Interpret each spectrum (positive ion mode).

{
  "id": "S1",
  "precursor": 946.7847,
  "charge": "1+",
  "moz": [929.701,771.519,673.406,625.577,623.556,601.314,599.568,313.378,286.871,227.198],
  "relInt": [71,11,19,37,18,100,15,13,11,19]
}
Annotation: Tentative composition C61H104NO6+. Much of the strong signal is not assigned to this ion. tR 23.3 min.

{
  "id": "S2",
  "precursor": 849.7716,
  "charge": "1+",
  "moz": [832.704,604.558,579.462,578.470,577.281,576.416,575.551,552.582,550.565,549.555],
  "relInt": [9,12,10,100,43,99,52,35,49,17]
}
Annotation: Tentative composition C53H102NO6+. What was isolated is the M+1 isotope of that ion. tR 24.5 min.

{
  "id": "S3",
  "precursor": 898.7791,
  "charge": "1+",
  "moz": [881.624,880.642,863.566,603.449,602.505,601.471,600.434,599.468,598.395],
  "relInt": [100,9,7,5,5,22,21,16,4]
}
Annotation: Tentative composition C57H102NO6+. What was isolated is the M+2 isotope of that ion. tR 22.9 min.

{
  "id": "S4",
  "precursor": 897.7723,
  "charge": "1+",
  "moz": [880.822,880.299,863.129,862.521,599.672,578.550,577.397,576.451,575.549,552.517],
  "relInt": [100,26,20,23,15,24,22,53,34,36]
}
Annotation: Tentative composition C57H102NO6+. What was isolated is the M+1 isotope of that ion. tR 23.9 min.

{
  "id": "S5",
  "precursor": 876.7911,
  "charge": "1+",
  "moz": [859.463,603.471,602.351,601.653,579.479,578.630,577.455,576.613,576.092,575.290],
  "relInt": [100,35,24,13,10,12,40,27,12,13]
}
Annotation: Tentative composition C55H104NO6+. What was isolated is the M+2 isotope of that ion. tR 24.5 min.

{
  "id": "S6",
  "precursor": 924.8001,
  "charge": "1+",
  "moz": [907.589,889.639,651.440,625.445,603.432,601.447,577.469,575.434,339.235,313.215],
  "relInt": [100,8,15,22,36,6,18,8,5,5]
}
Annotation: Tentative composition C59H106NO6+. A better scan would help confirm this. Much of the strong signal is not assigned to this ion. tR 24.4 min.

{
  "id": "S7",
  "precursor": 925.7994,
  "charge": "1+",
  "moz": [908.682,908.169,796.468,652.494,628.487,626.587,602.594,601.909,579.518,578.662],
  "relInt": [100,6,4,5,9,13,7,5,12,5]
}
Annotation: Tentative composition C59H106NO6+. What was isolated is the M+1 isotope of that ion. tR 23.9 min.

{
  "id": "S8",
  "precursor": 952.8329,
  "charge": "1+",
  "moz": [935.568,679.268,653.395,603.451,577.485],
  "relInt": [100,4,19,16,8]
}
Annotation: Tentative composition C61H110NO6+. Much of the strong signal is not assigned to this ion. tR 25.3 min.

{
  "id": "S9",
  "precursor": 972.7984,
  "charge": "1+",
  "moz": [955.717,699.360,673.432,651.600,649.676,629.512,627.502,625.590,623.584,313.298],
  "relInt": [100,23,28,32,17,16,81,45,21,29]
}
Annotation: Fragment formulas: 629.512 C40H69O5+, 627.502 C40H67O5+, 625.590 C43H77O2+. Tentative composition C63H106NO6+. tR 23.2 min.

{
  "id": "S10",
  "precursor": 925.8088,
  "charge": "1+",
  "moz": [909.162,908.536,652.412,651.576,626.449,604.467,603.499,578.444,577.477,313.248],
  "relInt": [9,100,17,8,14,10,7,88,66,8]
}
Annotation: Tentative composition C59H106NO6+. What was isolated is the M+1 isotope of that ion. tR 25.1 min.

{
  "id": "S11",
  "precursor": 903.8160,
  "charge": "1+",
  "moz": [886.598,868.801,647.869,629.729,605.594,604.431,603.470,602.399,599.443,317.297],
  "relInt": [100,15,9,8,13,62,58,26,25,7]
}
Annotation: Tentative composition C57H108NO6+. What was isolated is the M+1 isotope of that ion. tR 25.0 min.

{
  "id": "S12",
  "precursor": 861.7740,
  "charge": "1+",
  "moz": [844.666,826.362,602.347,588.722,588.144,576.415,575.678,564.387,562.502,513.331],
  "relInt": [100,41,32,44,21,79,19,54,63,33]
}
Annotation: Tentative composition C54H102NO6+. What was isolated is the M+1 isotope of that ion. tR 24.3 min.

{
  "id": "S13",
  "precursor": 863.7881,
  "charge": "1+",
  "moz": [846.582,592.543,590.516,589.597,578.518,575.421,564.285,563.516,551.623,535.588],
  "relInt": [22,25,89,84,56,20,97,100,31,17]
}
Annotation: Tentative composition C54H104NO6+. What was isolated is the M+1 isotope of that ion. tR 25.4 min.

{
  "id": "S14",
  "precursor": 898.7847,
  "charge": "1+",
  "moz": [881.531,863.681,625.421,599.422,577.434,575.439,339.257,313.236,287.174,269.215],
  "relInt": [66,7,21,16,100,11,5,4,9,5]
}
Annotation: Tentative composition C57H104NO6+. A better scan would help confirm this. Much of the strong signal is not assigned to this ion. tR 24.5 min.

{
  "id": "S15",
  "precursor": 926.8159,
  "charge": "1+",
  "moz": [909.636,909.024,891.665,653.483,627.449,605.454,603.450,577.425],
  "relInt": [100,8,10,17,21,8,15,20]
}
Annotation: Tentative composition C59H108NO6+. Much of the strong signal is not assigned to this ion. tR 25.4 min.

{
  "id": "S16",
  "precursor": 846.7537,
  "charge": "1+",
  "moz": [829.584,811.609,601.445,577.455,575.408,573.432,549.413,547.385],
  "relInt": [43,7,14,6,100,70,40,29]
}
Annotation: Tentative composition C53H100NO6+. A better scan would help confirm this. Much of the strong signal is not assigned to this ion. tR 23.9 min.

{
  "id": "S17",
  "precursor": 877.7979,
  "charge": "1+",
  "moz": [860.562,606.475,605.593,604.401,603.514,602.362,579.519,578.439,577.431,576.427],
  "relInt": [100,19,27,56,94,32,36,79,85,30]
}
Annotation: Tentative composition C55H106NO6+. What was isolated is the M+1 isotope of that ion. tR 24.8 min.

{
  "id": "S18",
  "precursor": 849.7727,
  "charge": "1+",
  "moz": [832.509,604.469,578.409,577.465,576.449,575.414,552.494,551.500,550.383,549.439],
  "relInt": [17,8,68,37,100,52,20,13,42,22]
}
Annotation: Tentative composition C53H102NO6+. What was isolated is the M+1 isotope of that ion. tR 25.6 min.

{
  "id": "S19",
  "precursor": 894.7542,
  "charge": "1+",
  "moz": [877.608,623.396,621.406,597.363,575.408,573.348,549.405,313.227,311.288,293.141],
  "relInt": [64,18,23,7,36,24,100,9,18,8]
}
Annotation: Tentative composition C57H100NO6+. Much of the strong signal is not assigned to this ion. tR 23.1 min.

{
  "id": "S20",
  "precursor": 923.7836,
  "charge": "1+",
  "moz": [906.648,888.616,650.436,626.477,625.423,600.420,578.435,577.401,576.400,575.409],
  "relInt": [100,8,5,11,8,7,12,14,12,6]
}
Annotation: Tentative composition C59H104NO6+. What was isolated is the M+1 isotope of that ion. tR 23.1 min.

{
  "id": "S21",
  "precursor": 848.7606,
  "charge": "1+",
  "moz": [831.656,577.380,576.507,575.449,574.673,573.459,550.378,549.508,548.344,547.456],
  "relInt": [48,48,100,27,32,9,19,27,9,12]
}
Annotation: Tentative composition C53H100NO6+. What was isolated is the M+2 isotope of that ion. tR 23.6 min.

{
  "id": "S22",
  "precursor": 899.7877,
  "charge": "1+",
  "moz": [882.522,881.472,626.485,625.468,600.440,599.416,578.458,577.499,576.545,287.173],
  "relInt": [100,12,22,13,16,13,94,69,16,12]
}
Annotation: Tentative composition C57H104NO6+. What was isolated is the M+1 isotope of that ion. tR 24.5 min.

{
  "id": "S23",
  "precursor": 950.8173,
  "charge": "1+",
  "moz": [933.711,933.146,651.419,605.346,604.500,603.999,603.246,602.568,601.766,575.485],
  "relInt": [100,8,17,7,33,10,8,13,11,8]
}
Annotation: Tentative composition C61H108NO6+. Much of the strong signal is not assigned to this ion. tR 24.0 min.

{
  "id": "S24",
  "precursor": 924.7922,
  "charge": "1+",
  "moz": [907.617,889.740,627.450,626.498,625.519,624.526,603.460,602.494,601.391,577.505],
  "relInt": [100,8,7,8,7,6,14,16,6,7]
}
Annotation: Tentative composition C59H106NO6+. A better scan would help confirm this. Much of the strong signal is not assigned to this ion. tR 23.3 min.

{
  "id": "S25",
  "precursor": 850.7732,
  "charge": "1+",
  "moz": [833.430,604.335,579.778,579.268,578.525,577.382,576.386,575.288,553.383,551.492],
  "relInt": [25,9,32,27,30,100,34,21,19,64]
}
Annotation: Tentative composition C53H102NO6+. What was isolated is the M+2 isotope of that ion. tR 25.6 min.

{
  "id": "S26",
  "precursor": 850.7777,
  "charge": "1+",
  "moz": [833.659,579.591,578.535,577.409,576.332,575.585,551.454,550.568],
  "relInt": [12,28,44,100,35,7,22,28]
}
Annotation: Tentative composition C53H102NO6+. What was isolated is the M+2 isotope of that ion. tR 25.5 min.

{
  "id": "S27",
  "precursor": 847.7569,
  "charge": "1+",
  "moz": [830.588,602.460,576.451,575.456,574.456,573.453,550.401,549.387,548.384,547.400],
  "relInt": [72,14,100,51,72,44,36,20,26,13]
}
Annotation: Tentative composition C53H100NO6+. What was isolated is the M+1 isotope of that ion. tR 23.6 min.

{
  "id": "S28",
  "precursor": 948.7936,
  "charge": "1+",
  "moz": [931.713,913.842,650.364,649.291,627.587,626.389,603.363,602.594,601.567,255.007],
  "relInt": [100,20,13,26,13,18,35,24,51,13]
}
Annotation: Tentative composition C61H106NO6+. A better scan would help confirm this. Much of the strong signal is not assigned to this ion. tR 22.8 min.

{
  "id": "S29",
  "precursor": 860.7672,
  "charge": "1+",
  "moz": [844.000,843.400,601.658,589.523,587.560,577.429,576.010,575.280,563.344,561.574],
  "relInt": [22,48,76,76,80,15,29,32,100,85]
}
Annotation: Peaks explained: 589.523 C38H69O4+, 587.560 C36H75O5+. Tentative composition C54H102NO6+. tR 24.2 min.

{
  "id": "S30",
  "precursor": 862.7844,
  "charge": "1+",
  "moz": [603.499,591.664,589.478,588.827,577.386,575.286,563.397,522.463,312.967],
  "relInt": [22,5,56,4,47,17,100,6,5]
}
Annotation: Tentative composition C54H104NO6+. A better scan would help confirm this. Much of the strong signal is not assigned to this ion. tR 25.3 min.

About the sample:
Source: Mus musculus
MS platform: LTQ-FT Thermo Scientific
Study design: Lipid droplets were isolated from hepatocytes of mice that were fed normal chow, fasted, or fed a high-fat diet. Lipidomic profiles of triacylglycerols and phospholipids were compared to see how nutritional stress changes the lipid droplet lipidome.
Genotype: wild type
Material: hepatocyte lipid droplets
Method: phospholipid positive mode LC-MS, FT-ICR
Treatment: fed high-fat diet
Title: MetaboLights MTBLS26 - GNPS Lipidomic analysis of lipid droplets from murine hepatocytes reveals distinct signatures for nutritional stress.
